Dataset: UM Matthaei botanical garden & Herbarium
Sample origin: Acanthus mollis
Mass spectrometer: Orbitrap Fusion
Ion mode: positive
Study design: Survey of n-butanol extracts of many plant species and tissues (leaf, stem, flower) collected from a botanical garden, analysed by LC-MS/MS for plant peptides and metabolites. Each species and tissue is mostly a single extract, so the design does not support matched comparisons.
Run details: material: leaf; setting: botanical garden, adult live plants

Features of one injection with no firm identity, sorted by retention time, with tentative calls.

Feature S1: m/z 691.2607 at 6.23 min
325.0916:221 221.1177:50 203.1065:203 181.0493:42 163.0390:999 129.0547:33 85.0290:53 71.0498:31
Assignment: Tentative composition C34H43O15+.
Fragment ions: 325.0916 = C15H17O8+; 221.1177 = C13H17O3+; 203.1065 = C13H15O2+; 181.0493 = C9H9O4+; 163.0390 = C9H7O3+; 85.0290 = C4H5O2+

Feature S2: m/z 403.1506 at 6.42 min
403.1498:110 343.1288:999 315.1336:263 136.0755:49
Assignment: Likely formula C20H22N2O7 ([M+H]+, ion C20H23N2O7+).
Fragment ions: 403.1498 = C20H23N2O7+ precursor; 343.1288 = C18H19N2O5+ (C2H4O2 lost); 315.1336 = C17H19N2O4+ (C3H4O3 lost); 136.0755 = C8H10NO+

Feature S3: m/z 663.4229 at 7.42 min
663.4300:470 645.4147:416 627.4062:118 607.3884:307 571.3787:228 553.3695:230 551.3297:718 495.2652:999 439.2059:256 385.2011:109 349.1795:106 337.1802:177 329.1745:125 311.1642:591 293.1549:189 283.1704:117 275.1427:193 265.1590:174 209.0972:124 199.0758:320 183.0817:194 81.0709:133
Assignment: No annotation.

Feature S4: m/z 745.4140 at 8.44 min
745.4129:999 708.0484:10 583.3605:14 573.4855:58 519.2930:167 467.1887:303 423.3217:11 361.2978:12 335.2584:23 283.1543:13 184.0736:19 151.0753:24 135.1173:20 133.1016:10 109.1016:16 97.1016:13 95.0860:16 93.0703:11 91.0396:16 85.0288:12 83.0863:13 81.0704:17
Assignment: Tentative composition C39H62NaO12+. A better scan would help confirm this.
Fragment ions: 745.4129 = C39H62NaO12+ precursor; 583.3605 = C33H52NaO7+; 519.2930 = C27H44NaO8+; 467.1887 = C21H32NaO10+; 335.2584 = C21H35O3+; 283.1543 = C15H23O5+; 151.0753 = C9H11O2+; 135.1173 = C10H15+; 109.1016 = C8H13+; 97.1016 = C7H13+; 95.0860 = C7H11+; 91.0396 = C3H7O3+; 85.0288 = C4H5O2+; 83.0863 = C6H11+; 81.0704 = C6H9+
